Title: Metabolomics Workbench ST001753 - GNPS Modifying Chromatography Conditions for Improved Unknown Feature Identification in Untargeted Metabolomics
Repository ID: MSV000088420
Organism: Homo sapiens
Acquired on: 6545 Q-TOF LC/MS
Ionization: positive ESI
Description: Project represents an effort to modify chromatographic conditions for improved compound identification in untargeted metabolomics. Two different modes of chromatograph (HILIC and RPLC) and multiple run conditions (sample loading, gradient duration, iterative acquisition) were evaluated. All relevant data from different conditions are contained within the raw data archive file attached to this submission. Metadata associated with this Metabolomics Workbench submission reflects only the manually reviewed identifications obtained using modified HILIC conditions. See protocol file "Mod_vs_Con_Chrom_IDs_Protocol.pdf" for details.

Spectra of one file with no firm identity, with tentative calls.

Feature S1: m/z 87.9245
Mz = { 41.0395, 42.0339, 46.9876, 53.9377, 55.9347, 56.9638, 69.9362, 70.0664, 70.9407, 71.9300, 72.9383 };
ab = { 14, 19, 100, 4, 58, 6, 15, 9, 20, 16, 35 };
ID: Likely inorganic or metal-containing ion.

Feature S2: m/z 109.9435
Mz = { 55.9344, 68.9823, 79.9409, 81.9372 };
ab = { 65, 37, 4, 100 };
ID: Likely inorganic or metal-containing ion.

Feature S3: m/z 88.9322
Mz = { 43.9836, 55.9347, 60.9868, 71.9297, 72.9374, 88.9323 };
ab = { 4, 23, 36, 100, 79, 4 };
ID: Likely inorganic or metal-containing ion.

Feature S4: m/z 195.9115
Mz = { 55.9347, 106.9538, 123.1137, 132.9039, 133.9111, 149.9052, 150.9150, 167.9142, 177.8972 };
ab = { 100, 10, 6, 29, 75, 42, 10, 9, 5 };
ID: Likely inorganic or metal-containing ion.

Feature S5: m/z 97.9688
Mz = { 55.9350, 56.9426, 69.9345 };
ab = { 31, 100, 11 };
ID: Likely inorganic or metal-containing ion.

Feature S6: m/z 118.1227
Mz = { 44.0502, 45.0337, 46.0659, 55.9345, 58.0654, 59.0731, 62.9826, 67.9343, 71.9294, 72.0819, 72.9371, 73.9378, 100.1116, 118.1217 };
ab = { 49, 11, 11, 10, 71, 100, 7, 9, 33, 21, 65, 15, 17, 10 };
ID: Likely N,N-Diethylethanolamine, CCN(CC)CCO (C6H15NO, [M+H]+). Class: Organonitrogen compounds.
Peaks:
  44.0502: C2H6N+ loss of C4H10O
  45.0337: C2H5O+ loss of C4H11N
  46.0659: C2H8N+ loss of C4H8O
  58.0654: C3H8N+ loss of C3H8O
  100.1116: C6H14N+ loss of H2O
  118.1217: C6H16NO+ (precursor)
Possible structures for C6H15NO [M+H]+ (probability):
  N,N-Diethylethanolamine, CCN(CC)CCO: 0.84
  not listed: 0.16

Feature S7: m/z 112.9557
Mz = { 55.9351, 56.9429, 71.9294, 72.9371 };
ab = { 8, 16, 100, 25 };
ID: Likely inorganic or metal-containing ion.

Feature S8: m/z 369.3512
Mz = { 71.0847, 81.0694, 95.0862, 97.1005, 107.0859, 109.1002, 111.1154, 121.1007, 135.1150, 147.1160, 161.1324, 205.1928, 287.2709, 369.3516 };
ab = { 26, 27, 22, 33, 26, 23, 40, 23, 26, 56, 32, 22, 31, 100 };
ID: Tentatively 5-beta-cholestan-3-beta,6-beta-diol, CC(C)CCCC(C)C1CCC2C3CC(O)C4CC(O)CCC4(C)C3CCC12C or a related isomer (C27H48O2, [M+H-2H2O]+). Class: Steroids and steroid derivatives.
Peaks:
  71.0847: C5H11+
  81.0694: C6H9+
  95.0862: C7H11+
  97.1005: C7H13+
  107.0859: C8H11+
  109.1002: C8H13+
  121.1007: C9H13+
  147.1160: C11H15+
  161.1324: C12H17+
  369.3516: C27H45+ (precursor)
Possible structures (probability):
  Cholesterol, CC(C)CCCC(C)C1CCC2C3CC=C4CC(O)CCC4(C)C3CCC12C as [M+H-H2O]+: 0.30
  5-beta-cholestan-3-beta,6-beta-diol, CC(C)CCCC(C)C1CCC2C3CC(O)C4CC(O)CCC4(C)C3CCC12C as [M+H-2H2O]+: 0.05
  not listed: 0.65

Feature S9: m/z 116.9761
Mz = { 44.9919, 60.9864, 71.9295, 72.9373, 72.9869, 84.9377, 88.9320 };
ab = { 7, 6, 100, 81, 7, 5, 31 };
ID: Likely inorganic or metal-containing ion.

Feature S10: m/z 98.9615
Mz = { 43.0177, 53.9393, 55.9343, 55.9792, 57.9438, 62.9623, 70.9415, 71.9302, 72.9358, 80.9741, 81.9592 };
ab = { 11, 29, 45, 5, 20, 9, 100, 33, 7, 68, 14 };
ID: Likely inorganic or metal-containing ion.

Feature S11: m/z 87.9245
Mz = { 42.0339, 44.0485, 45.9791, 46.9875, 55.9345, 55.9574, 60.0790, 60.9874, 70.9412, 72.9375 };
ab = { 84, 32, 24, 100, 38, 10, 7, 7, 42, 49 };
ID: Likely inorganic or metal-containing ion.

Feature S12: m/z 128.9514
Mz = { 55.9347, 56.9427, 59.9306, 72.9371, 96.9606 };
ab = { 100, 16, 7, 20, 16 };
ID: Likely inorganic or metal-containing ion.

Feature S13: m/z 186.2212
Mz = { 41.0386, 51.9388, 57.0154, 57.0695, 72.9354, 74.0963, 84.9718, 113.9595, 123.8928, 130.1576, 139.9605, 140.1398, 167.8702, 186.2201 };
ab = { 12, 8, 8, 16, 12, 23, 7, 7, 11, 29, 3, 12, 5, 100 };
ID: Ion formula C12H28N+; adduct and structure open.

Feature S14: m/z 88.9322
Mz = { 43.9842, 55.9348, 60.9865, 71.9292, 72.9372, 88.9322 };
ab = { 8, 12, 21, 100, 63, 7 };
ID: Likely inorganic or metal-containing ion.

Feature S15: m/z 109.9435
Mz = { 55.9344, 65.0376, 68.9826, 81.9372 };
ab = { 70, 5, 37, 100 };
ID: Likely inorganic or metal-containing ion.

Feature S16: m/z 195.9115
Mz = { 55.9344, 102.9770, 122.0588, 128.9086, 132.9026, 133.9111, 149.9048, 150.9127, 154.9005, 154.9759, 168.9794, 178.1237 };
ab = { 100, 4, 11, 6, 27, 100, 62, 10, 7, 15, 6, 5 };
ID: Likely inorganic or metal-containing ion.

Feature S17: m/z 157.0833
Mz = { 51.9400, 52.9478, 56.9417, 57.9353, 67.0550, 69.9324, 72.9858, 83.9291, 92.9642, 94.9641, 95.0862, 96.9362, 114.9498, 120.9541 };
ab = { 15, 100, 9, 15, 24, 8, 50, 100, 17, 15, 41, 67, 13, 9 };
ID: Likely inorganic or metal-containing ion.

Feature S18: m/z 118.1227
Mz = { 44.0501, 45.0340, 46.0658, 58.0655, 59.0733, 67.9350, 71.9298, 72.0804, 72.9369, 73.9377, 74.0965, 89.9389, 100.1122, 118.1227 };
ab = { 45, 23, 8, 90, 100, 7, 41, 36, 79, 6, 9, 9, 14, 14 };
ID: Likely N,N-Diethylethanolamine, CCN(CC)CCO (C6H15NO, [M+H]+). Class: Organonitrogen compounds.
Peaks:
  44.0501: C2H6N+ loss of C4H10O
  45.0340: C2H5O+ loss of C4H11N
  46.0658: C2H8N+ loss of C4H8O
  58.0655: C3H8N+ loss of C3H8O
  72.0804: C4H10N+ loss of C2H6O
  74.0965: C4H12N+ loss of C2H4O
  100.1122: C6H14N+ loss of H2O
  118.1227: C6H16NO+ (precursor)
Possible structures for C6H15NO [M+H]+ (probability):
  N,N-Diethylethanolamine, CCN(CC)CCO: 0.84
  not listed: 0.16

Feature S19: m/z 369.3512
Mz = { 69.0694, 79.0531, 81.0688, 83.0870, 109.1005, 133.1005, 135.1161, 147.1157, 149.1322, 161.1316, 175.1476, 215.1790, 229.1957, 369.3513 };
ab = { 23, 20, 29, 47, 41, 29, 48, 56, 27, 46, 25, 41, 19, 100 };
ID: [M+H-H2O]+ of C27H46O; probably Cholesterol, CC(C)CCCC(C)C1CCC2C3CC=C4CC(O)CCC4(C)C3CCC12C or a near isomer. Class: Steroids and steroid derivatives.
Peaks:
  69.0694: C5H9+
  79.0531: C6H7+
  81.0688: C6H9+
  109.1005: C8H13+
  133.1005: C10H13+
  135.1161: C10H15+
  147.1157: C11H15+
  149.1322: C11H17+
  161.1316: C12H17+
  175.1476: C13H19+
  215.1790: C16H23+
  369.3513: C27H45+ (precursor)
Possible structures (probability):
  Cholesterol, CC(C)CCCC(C)C1CCC2C3CC=C4CC(O)CCC4(C)C3CCC12C as [M+H-H2O]+: 0.28
  CCCCCCC(C)C1CCC2C3CC=C4CC(O)CCC4(C)C3CCC12C as [M+H-H2O]+: 0.11
  CC(C)CCCC(C)C1CC2C3CC=C4CC(O)CCC4(C)C3CCC2(C)C1 as [M+H-H2O]+: 0.10
  5-beta-cholestan-3-beta,6-beta-diol, CC(C)CCCC(C)C1CCC2C3CC(O)C4CC(O)CCC4(C)C3CCC12C as [M+H-2H2O]+: 0.07
  CC(C)CCCC(C)C1CCC2C3C=CC4=CCCCC4(C)C3CCC12C as [M+H]+: 0.06
  not listed: 0.38

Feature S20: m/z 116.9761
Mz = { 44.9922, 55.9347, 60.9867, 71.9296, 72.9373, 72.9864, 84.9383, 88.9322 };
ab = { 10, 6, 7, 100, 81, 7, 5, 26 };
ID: Likely inorganic or metal-containing ion.

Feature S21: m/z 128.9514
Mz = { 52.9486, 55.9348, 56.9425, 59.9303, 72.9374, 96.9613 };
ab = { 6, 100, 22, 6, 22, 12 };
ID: Likely inorganic or metal-containing ion.

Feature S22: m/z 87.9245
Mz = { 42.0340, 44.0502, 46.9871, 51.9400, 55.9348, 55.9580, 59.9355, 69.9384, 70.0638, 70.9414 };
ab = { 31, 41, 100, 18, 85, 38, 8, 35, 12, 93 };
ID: Likely inorganic or metal-containing ion.

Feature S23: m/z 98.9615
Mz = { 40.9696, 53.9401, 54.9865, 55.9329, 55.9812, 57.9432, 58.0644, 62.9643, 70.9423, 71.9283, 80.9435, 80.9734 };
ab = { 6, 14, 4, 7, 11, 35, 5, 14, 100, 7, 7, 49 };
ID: Likely inorganic or metal-containing ion.

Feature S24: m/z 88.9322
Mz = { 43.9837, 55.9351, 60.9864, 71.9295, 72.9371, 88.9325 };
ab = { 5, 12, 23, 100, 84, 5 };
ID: Likely inorganic or metal-containing ion.

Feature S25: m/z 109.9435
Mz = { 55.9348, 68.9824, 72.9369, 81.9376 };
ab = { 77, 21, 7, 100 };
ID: Likely inorganic or metal-containing ion.

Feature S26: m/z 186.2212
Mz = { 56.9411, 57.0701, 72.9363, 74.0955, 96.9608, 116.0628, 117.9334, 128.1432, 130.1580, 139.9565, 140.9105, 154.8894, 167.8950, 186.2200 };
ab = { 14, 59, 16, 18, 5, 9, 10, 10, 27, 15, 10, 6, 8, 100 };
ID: Best ion formula, uncertain: C12H28N+. This spectrum alone may not be enough to confirm it.
Peaks:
  57.0701: C4H9+
  74.0955: C4H12N+
  128.1432: C8H18N+ loss of C4H10
  130.1580: C8H20N+ loss of C4H8
  186.2200: C12H28N+ (precursor)

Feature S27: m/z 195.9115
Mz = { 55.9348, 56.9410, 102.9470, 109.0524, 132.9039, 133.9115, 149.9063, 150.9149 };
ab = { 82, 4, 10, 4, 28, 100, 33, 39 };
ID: Likely inorganic or metal-containing ion.

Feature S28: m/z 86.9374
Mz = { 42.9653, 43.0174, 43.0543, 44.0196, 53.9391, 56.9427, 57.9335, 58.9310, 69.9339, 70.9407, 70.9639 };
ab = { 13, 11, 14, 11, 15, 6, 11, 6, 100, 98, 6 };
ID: No confident match or formula.

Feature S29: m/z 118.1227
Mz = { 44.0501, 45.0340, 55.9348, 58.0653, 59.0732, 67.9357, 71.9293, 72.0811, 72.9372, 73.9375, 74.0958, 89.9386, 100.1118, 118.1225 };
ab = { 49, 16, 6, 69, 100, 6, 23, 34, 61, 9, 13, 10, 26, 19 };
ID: Likely N,N-Diethylethanolamine, CCN(CC)CCO (C6H15NO, [M+H]+). Class: Organonitrogen compounds.
Peaks:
  44.0501: C2H6N+ loss of C4H10O
  45.0340: C2H5O+ loss of C4H11N
  58.0653: C3H8N+ loss of C3H8O
  72.0811: C4H10N+ loss of C2H6O
  74.0958: C4H12N+ loss of C2H4O
  100.1118: C6H14N+ loss of H2O
  118.1225: C6H16NO+ (precursor)
Possible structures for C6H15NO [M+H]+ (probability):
  N,N-Diethylethanolamine, CCN(CC)CCO: 0.84
  not listed: 0.16
